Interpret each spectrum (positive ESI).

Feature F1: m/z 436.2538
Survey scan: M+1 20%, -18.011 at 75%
225.9374 ... 78 | 123.0803 ... 73 (C8H11O+) | 101.9768 ... 76 | 99.0442 ... 100 (C5H7O2+)
-> Ion C20H38NO9+, likely [M+NH4]+ of C20H34O9; structure open. A better scan would help confirm this. (p = 0.89). Eluted at 0.2 min. Collision energy 30.

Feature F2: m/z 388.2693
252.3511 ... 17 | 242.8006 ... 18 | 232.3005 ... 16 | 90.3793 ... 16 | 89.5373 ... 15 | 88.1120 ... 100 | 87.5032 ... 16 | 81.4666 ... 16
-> Ion formula probably C20H38NO6+. A better scan would help confirm this. The spectrum may be mixed. Eluted at 0.2 min. Collision energy 30.

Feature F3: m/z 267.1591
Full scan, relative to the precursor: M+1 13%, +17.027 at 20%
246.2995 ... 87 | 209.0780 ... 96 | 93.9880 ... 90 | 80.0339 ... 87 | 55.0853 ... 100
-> Ion formula probably C15H23O4+. A better scan would help confirm this. Some main peaks are unassigned, so the spectrum may be mixed. Eluted at 0.2 min. Collision energy 30.

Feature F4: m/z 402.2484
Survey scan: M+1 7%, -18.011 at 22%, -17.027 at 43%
236.2816 ... 39 | 125.0843 ... 38 | 92.7831 ... 33 | 88.4839 ... 40 | 88.1116 ... 100 (C5H14N+)
-> Ion formula probably C20H36NO7+. Another ion of the same compound would help confirm this. (p = 0.77). Eluted at 0.2 min. Collision energy 30.

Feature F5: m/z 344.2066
182.6685 ... 25 | 88.1120 ... 100 (C5H14N+) | 62.8562 ... 25
-> Ion formula probably C17H30NO6+. A better scan would help confirm this. (p = 0.83) The spectrum may be mixed. Eluted at 0.2 min. Collision energy 30.

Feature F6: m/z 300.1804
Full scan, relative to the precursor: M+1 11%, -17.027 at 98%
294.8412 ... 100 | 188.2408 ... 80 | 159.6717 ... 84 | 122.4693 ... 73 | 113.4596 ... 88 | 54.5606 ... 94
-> Ion formula probably C15H26NO5+. A better scan would help confirm this. Some main peaks are unassigned, so the spectrum may be mixed. Eluted at 0.2 min. Collision energy 30.

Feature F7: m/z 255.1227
164.8684 ... 52 | 136.9117 ... 42 | 123.0797 ... 44 (C8H11O+) | 111.0439 ... 100 (C6H7O2+) | 109.1008 ... 50 (C8H13+) | 109.0647 ... 51 (C7H9O+)
-> Ion formula probably C13H19O5+. (p = 0.65) The spectrum may be mixed. Eluted at 0.2 min. Collision energy 30.

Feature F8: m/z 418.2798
388.4138 ... 32 | 233.7981 ... 29 | 177.1519 ... 28 (C12H19N+•) | 113.0599 ... 31 (C6H9O2+) | 88.1117 ... 100 (C5H14N+) | 74.0966 ... 37 (C4H12N+) | 59.0602 ... 36
-> Ion formula probably C21H40NO7+. A better scan would help confirm this. (p = 0.88) The spectrum may be mixed. Eluted at 0.2 min. Collision energy 30.

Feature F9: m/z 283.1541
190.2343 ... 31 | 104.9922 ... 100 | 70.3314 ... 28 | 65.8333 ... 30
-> Ion formula probably C15H23O5+. Another ion of the same compound would help confirm this. Some main peaks are unassigned, so the spectrum may be mixed. The spectrum may be mixed. Eluted at 0.2 min. Collision energy 30.

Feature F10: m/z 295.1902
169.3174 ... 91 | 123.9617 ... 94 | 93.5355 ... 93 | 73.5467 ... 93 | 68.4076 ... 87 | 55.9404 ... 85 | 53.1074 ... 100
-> Ion formula probably C17H27O4+. A better scan would help confirm this. Some main peaks are unassigned, so the spectrum may be mixed. The spectrum may be mixed. Eluted at 0.2 min. Collision energy 30.

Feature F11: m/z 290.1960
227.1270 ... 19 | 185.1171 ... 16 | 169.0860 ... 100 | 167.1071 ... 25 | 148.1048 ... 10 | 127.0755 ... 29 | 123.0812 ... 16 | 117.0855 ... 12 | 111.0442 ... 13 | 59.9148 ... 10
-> Ion C14H28NO5+, likely [M+NH4]+ of C14H24O5; structure open. Some main peaks are unassigned, so the spectrum may be mixed. The spectrum may be mixed. Eluted at 0.2 min. Collision energy 30.

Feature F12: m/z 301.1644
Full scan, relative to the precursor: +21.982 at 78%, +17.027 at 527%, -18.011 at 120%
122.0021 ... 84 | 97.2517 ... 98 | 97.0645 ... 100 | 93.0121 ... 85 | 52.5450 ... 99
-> Ion formula probably C15H25O6+. A better scan would help confirm this. Some main peaks are unassigned, so the spectrum may be mixed. Eluted at 0.2 min. Collision energy 30.

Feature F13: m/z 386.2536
352.4136 ... 28 | 244.8212 ... 23 | 168.2180 ... 25 | 164.8048 ... 25 | 95.0853 ... 25 (C7H11+) | 88.1121 ... 100 (C5H14N+)
-> Ion formula probably C20H36NO6+. A better scan would help confirm this. (p = 0.82) The spectrum may be mixed. Eluted at 0.2 min. Collision energy 30.

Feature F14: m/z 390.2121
308.9197 ... 7 | 171.1013 ... 8 (C9H15O3+) | 169.0858 ... 52 (C9H13O3+) | 167.0340 ... 7 (C8H7O4+) | 157.0861 ... 9 (C8H13O3+) | 153.0911 ... 10 (C9H13O2+) | 149.0231 ... 45 (C8H5O3+) | 141.0908 ... 12 (C8H13O2+) | 139.0748 ... 12 (C8H11O2+) | 137.0961 ... 9 (C9H13O+) | 131.0703 ... 8 (C6H11O3+) | 127.0756 ... 11 (C7H11O2+) | 125.0962 ... 7 (C8H13O+) | 125.0594 ... 13 (C7H9O2+) | 123.1169 ... 10 (C9H15+) | 123.0802 ... 32 (C8H11O+) | 121.1010 ... 11 (C9H13+) | 115.0751 ... 21 (C6H11O2+) | 113.0596 ... 30 (C6H9O2+) | 111.0800 ... 16 (C7H11O+) | 111.0434 ... 14 (C6H7O2+) | 109.1012 ... 11 (C8H13+) | 109.0647 ... 24 (C7H9O+) | 107.0858 ... 8 (C8H11+) | 102.1276 ... 16 | 101.0596 ... 27 (C5H9O2+) | 99.0799 ... 12 (C6H11O+) | 99.0438 ... 35 (C5H7O2+) | 97.0645 ... 39 (C6H9O+) | 95.0852 ... 14 (C7H11+) | 88.1119 ... 100 | 83.0855 ... 7 (C6H11+) | 74.0963 ... 32 | 69.0700 ... 9 (C5H9+) | 60.0808 ... 14 | 59.0603 ... 19
-> Ion formula probably C18H32NO8+. (p = 0.72) The spectrum may be mixed. Eluted at 0.2 min. Collision energy 30.

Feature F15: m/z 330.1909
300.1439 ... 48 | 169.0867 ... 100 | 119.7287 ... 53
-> Ion formula probably C16H28NO6+. A better scan would help confirm this. The spectrum may be mixed. Eluted at 0.2 min. Collision energy 30.

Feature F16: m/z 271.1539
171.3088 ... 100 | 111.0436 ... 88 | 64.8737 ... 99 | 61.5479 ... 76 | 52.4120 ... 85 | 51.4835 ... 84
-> Ion formula C14H23O5+; adduct and structure open. A better scan would help confirm this. Some main peaks are unassigned, so the spectrum may be mixed. The spectrum may be mixed. Eluted at 0.2 min. Collision energy 30.

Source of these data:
Acquired on: Thermo Orbitrap ID-X Tribrid
Study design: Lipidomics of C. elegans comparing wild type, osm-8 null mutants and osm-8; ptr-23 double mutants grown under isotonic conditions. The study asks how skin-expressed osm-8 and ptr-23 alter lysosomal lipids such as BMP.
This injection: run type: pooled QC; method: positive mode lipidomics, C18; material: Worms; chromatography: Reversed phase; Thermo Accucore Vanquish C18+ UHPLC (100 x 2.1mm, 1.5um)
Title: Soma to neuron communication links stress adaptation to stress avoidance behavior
